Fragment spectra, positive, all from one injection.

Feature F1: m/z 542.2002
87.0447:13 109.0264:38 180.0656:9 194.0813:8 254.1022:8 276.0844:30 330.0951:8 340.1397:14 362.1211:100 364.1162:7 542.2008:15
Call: Small ions: 87.0447 C4H7O2+. Candidate ion formulas, none certain: C26H33NNaO10+ 0.28. Collision energy 27.5.

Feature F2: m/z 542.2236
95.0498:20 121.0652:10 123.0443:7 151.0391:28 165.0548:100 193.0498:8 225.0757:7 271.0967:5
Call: [M+NH4]+ of C25H32O12; a weak lead is Ligstroside, CC=C1C(OC2OC(CO)C(O)C(O)C2O)OC=C(C(=O)OC)C1CC(=O)OCCc1ccc(O)cc1 or something close to it. Likely class: Prenol lipids. (p = 0.52). Collision energy 27.5.
Chance of each structure for C25H32O12 [M+NH4]+: Ligstroside, CC=C1C(OC2OC(CO)C(O)C(O)C2O)OC=C(C(=O)OC)C1CC(=O)OCCc1ccc(O)cc1 (24%); CC=C1C(OC2OC(CO)C(O)C(O)C2O)OC=C(C(=O)OC)C1CC(=O)Oc1ccc(CCO)cc1 (9%); other (67%)
Peak formulas, by exact mass: 95.0498 C6H7O+; 121.0652 C8H9O+; 123.0443 C7H7O2+; 151.0391 C8H7O3+; 165.0548 C9H9O3+; 193.0498 C10H9O4+; 225.0757 C11H13O5+; 271.0967 C16H15O4+

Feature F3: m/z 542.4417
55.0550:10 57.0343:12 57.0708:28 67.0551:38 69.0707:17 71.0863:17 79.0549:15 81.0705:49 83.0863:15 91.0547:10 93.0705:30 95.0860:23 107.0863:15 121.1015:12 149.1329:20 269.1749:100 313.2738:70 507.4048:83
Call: Tentative composition C31H60NO6+. Collision energy 27.5.
Peak formulas, by exact mass: 55.0550 C4H7+; 57.0343 C3H5O+; 57.0708 C4H9+; 67.0551 C5H7+; 69.0707 C5H9+; 71.0863 C5H11+; 79.0549 C6H7+; 81.0705 C6H9+; 83.0863 C6H11+; 91.0547 C7H7+; 93.0705 C7H9+; 95.0860 C7H11+; 107.0863 C8H11+; 121.1015 C9H13+; 149.1329 C11H17+; 269.1749 C15H25O4+; 313.2738 C19H37O3+; 507.4048 C31H55O5+ (loss of H2O + NH3)

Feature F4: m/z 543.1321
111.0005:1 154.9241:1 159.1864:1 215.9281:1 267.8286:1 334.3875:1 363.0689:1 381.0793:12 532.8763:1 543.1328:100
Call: Tentative composition C21H28NaO15+. (p = 0.88). Collision energy 27.5.
Peak formulas, by exact mass: 363.0689 C15H16NaO9+; 381.0793 C15H18NaO10+; 543.1328 precursor

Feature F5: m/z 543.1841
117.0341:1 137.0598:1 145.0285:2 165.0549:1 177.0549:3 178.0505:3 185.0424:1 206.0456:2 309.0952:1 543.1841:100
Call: Tentative composition C26H32NaO11+. (p = 0.51). Collision energy 27.5.
Chance of each structure for C26H32O11 [M+Na]+: COc1ccc(C=CC(=O)OCC2OC(OCC=C3CC(C=C(C)C)OC3=O)C(O)C(O)C2O)cc1O (27%); other (73%)
Peak formulas, by exact mass: 117.0341 C8H5O+; 137.0598 C8H9O2+; 145.0285 C9H5O2+; 165.0549 C9H9O3+; 177.0549 C10H9O3+; 185.0424 C6H10NaO5+; 309.0952 C13H18NaO7+; 543.1841 precursor

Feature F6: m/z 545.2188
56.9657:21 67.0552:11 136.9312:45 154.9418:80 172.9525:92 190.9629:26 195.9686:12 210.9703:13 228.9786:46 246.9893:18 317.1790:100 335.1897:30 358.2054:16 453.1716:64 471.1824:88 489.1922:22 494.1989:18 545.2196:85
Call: No annotation. Collision energy 27.5.

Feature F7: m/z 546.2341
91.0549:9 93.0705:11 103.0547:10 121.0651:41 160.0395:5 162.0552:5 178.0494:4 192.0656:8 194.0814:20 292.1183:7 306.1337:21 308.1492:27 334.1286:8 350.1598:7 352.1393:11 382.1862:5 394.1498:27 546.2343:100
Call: Ion C28H36NO10+, likely [M+H]+ of C28H35NO10; structure open. (p = 0.81). Collision energy 27.5.
Peak formulas, by exact mass: 91.0549 C7H7+; 93.0705 C7H9+; 103.0547 C8H7+; 121.0651 C8H9O+; 160.0395 C9H6NO2+; 162.0552 C9H8NO2+; 178.0494 C9H8NO3+; 192.0656 C10H10NO3+; 194.0814 C10H12NO3+; 292.1183 C15H18NO5+; 306.1337 C16H20NO5+; 308.1492 C16H22NO5+; 334.1286 C17H20NO6+; 350.1598 C18H24NO6+; 352.1393 C17H22NO7+; 382.1862 C19H28NO7+; 394.1498 C19H24NO8+; 546.2343 precursor

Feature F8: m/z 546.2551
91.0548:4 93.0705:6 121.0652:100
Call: Candidate ion formulas, none certain: C25H40NO12+ 0.90. The first would be C25H36O12 as [M+NH4]+. Assuming C25H40NO12+: assigned ions: 121.0652 C8H9O+, 93.0705 C7H9+, 91.0548 C7H7+. Collision energy 27.5.

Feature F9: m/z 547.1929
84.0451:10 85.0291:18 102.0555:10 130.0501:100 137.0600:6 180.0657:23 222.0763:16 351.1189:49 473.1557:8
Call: Ion C26H31N2O11+, likely [M+H]+ of C26H30N2O11; structure open. Likely class: Carboxylic acids and derivatives. (p = 0.75). Collision energy 27.5.
Peak formulas, by exact mass: 84.0451 C4H6NO+; 85.0291 C4H5O2+; 102.0555 C4H8NO2+; 130.0501 C5H8NO3+; 137.0600 C8H9O2+; 180.0657 C9H10NO3+; 222.0763 C11H12NO4+; 351.1189 C16H19N2O7+; 473.1557 C23H25N2O9+ (loss of C3H6O2)

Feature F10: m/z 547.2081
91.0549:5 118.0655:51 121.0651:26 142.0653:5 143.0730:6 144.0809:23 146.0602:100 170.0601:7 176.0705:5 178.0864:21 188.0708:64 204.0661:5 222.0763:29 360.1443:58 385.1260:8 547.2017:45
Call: Ion C30H31N2O8+, likely [M+H]+ of C30H30N2O8; structure open. (p = 0.84). Collision energy 27.5.
Peak formulas, by exact mass: 91.0549 C7H7+; 118.0655 C8H8N+; 121.0651 C8H9O+; 142.0653 C10H8N+; 144.0809 C10H10N+; 146.0602 C9H8NO+; 170.0601 C11H8NO+; 176.0705 C10H10NO2+; 178.0864 C10H12NO2+; 188.0708 C11H10NO2+; 204.0661 C11H10NO3+; 222.0763 C11H12NO4+; 360.1443 C19H22NO6+

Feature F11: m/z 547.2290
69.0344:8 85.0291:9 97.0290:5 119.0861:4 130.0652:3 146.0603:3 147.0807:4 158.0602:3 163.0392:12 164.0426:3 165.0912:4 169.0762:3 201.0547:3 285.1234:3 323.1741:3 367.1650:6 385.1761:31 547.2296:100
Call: Ion C27H35N2O10+, likely [M+H]+ of C27H34N2O10; structure open. (p = 0.84). Collision energy 27.5.
Peak formulas, by exact mass: 69.0344 C4H5O+; 85.0291 C4H5O2+; 97.0290 C5H5O2+; 119.0861 C9H11+; 130.0652 C9H8N+; 146.0603 C9H8NO+; 147.0807 C10H11O+; 158.0602 C10H8NO+; 163.0392 C9H7O3+; 165.0912 C10H13O2+; 169.0762 C11H9N2+; 201.0547 C12H9O3+; 285.1234 C16H17N2O3+; 323.1741 C17H25NO5+•; 367.1650 C21H23N2O4+; 385.1761 C21H25N2O5+; 547.2296 precursor

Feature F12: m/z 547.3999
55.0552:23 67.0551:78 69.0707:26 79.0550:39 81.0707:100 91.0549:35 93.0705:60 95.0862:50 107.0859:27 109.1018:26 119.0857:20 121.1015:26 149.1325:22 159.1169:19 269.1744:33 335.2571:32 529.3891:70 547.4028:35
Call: Tentative composition C33H55O6+. (p = 0.81). Collision energy 27.5.
Peak formulas, by exact mass: 55.0552 C4H7+; 67.0551 C5H7+; 69.0707 C5H9+; 79.0550 C6H7+; 81.0707 C6H9+; 91.0549 C7H7+; 93.0705 C7H9+; 95.0862 C7H11+; 107.0859 C8H11+; 109.1018 C8H13+; 119.0857 C9H11+; 121.1015 C9H13+; 149.1325 C11H17+; 159.1169 C12H15+; 529.3891 C33H53O5+ (loss of H2O); 547.4028 precursor

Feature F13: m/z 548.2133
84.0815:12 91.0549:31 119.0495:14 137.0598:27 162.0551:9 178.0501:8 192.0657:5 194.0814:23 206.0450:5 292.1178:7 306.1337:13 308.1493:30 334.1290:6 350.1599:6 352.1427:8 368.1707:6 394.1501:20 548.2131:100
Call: Tentative composition C27H34NO11+. (p = 0.78). Collision energy 27.5.
Peak formulas, by exact mass: 84.0815 C5H10N+; 91.0549 C7H7+; 119.0495 C8H7O+; 137.0598 C8H9O2+; 162.0551 C9H8NO2+; 178.0501 C9H8NO3+; 192.0657 C10H10NO3+; 194.0814 C10H12NO3+; 206.0450 C10H8NO4+; 292.1178 C15H18NO5+; 306.1337 C16H20NO5+; 308.1493 C16H22NO5+; 334.1290 C17H20NO6+; 350.1599 C18H24NO6+; 368.1707 C18H26NO7+; 394.1501 C19H24NO8+; 548.2131 precursor

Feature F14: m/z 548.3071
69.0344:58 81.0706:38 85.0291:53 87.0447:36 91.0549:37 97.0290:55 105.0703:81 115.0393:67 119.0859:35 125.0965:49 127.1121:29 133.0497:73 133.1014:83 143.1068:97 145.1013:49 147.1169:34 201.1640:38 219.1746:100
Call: Candidate ion formulas, none certain: C26H46NO11+ 0.84. The first would be C26H42O11 as [M+NH4]+. Assuming C26H46NO11+: fragment formulas: 219.1746 C15H23O+, 201.1640 C15H21+, 147.1169 C11H15+, 145.1013 C11H13+, 143.1068 C8H15O2+, 133.1014 C10H13+, 133.0497 C5H9O4+, 127.1121 C8H15O+, 125.0965 C8H13O+, 119.0859 C9H11+, 115.0393 C5H7O3+, 105.0703 C8H9+, 97.0290 C5H5O2+, 91.0549 C7H7+, 87.0447 C4H7O2+, 85.0291 C4H5O2+, 81.0706 C6H9+, 69.0344 C4H5O+. Collision energy 27.5.

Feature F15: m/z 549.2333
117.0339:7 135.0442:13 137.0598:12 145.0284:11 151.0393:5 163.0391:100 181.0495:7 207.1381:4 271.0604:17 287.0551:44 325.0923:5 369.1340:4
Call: Ion C28H37O11+, likely [M+H]+ of C28H36O11; structure open. (p = 0.82). Collision energy 27.5.
Chance of each structure for C28H36O11 [M+H]+: CC(=O)C=CC1=C(C)C(O)C(OC2OC(COC(=O)C=Cc3ccc(O)c(O)c3)C(O)C(O)C2O)CC1(C)C (21%); CC1=CC(=O)CC(C)(C)C1(O)C=CC(C)OC1OC(COC(=O)C=Cc2ccc(O)c(O)c2)C(O)C(O)C1O (20%); other (59%)
Peak formulas, by exact mass: 117.0339 C8H5O+; 135.0442 C8H7O2+; 137.0598 C8H9O2+; 145.0284 C9H5O2+; 151.0393 C8H7O3+; 163.0391 C9H7O3+; 181.0495 C9H9O4+; 207.1381 C13H19O2+; 271.0604 C15H11O5+; 287.0551 C15H11O6+; 325.0923 C15H17O8+; 369.1340 C21H21O6+

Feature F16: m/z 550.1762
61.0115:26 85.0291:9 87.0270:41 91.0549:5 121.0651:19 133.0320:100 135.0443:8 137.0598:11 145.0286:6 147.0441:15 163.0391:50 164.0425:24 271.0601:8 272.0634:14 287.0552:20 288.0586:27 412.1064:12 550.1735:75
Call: Small ions: 121.0651 C8H9O+, 91.0549 C7H7+, 85.0291 C4H5O2+. Collision energy 27.5.

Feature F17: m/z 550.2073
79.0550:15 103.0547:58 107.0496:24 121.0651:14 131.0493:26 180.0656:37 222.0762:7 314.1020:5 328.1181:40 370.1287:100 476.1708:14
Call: Candidate ion formulas, none certain: C30H32NO9+ 0.77. Assuming C30H32NO9+: fragment formulas: 476.1708 C27H26NO7+, 370.1287 C20H20NO6+, 328.1181 C18H18NO5+, 314.1020 C17H16NO5+, 222.0762 C11H12NO4+, 180.0656 C9H10NO3+, 131.0493 C9H7O+, 121.0651 C8H9O+, 107.0496 C7H7O+, 103.0547 C8H7+, 79.0550 C6H7+. Collision energy 27.5.

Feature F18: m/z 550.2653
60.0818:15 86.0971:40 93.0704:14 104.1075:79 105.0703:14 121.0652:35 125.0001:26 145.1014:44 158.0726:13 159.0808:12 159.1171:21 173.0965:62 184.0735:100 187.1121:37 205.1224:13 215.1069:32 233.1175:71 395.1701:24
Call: Candidate ion formulas, none certain: C28H40NO10+ 0.84. Assuming C28H40NO10+: assigned ions: 395.1701 C20H27O8+, 233.1175 C14H17O3+, 215.1069 C14H15O2+, 205.1224 C13H17O2+, 187.1121 C13H15O+, 173.0965 C12H13O+, 159.1171 C12H15+, 159.0808 C11H11O+, 145.1014 C11H13+, 121.0652 C8H9O+, 105.0703 C8H9+, 93.0704 C7H9+. Collision energy 27.5.

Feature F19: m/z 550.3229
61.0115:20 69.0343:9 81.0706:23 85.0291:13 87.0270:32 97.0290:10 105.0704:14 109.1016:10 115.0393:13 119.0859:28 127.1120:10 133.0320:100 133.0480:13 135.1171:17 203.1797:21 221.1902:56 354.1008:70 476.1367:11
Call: Tentative composition C26H48NO11+. Collision energy 27.5.

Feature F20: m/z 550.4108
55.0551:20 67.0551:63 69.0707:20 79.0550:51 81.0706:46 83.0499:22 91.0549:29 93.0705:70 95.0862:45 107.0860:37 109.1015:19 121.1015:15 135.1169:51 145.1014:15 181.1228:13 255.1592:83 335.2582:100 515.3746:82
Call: Tentative composition C32H56NO6+. Collision energy 27.5.
Peak formulas, by exact mass: 55.0551 C4H7+; 67.0551 C5H7+; 69.0707 C5H9+; 79.0550 C6H7+; 81.0706 C6H9+; 83.0499 C5H7O+; 91.0549 C7H7+; 93.0705 C7H9+; 95.0862 C7H11+; 107.0860 C8H11+; 109.1015 C8H13+; 121.1015 C9H13+; 135.1169 C10H15+; 145.1014 C11H13+; 181.1228 C11H17O2+; 255.1592 C14H23O4+; 335.2582 C21H35O3+; 515.3746 C32H51O5+ (loss of H2O + NH3)

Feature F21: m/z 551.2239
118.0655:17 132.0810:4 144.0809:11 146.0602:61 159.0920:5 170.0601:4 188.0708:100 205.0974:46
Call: Small ions: 159.0920 C10H11N2+, 144.0809 C10H10N+, 118.0655 C8H8N+. Candidate ion formulas, none certain: C26H35N2O11+ 0.48. Collision energy 27.5.

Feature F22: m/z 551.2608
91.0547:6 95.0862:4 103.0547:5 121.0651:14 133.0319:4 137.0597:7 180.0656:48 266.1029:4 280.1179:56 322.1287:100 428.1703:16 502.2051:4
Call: Small ions: 121.0651 C8H9O+, 103.0547 C8H7+, 91.0547 C7H7+. Collision energy 27.5.

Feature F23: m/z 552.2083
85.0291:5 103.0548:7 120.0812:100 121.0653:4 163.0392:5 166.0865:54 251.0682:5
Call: Tentative composition C26H34NO12+. (p = 0.61). Collision energy 27.5.
Peak formulas, by exact mass: 85.0291 C4H5O2+; 103.0548 C8H7+; 120.0812 C8H10N+; 121.0653 C8H9O+; 163.0392 C9H7O3+; 166.0865 C9H12NO2+

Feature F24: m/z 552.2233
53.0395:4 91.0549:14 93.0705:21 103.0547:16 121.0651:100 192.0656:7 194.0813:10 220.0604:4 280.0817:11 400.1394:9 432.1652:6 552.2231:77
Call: Candidate ion formulas, none certain: C30H34NO9+ 0.77. Assuming C30H34NO9+: fragment formulas: 432.1652 C22H26NO8+, 400.1394 C21H22NO7+, 280.0817 C13H14NO6+, 220.0604 C11H10NO4+, 194.0813 C10H12NO3+, 192.0656 C10H10NO3+, 121.0651 C8H9O+, 103.0547 C8H7+, 93.0705 C7H9+, 91.0549 C7H7+, 53.0395 C4H5+. Collision energy 27.5.

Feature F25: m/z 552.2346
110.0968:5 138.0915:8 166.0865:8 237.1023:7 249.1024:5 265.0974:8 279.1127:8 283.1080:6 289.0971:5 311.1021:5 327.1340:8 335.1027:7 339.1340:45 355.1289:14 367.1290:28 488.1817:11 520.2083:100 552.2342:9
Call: Ion C29H34N3O8+, likely [M+H]+ of C29H33N3O8; structure open. (p = 0.75). Collision energy 27.5.
Peak formulas, by exact mass: 110.0968 C7H12N+; 138.0915 C8H12NO+; 166.0865 C9H12NO2+; 237.1023 C15H13N2O+; 249.1024 C16H13N2O+; 265.0974 C16H13N2O2+; 279.1127 C17H15N2O2+; 283.1080 C16H15N2O3+; 289.0971 C18H13N2O2+; 327.1340 C18H19N2O4+; 335.1027 C19H15N2O4+; 339.1340 C19H19N2O4+; 355.1289 C19H19N2O5+; 367.1290 C20H19N2O5+; 488.1817 C27H26N3O6+ (loss of C2H8O2); 520.2083 C28H30N3O7+ (loss of CH4O); 552.2342 precursor

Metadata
Organism listed for the study: Osmanthus fragrans
Acquired on: Q Exactive
Study: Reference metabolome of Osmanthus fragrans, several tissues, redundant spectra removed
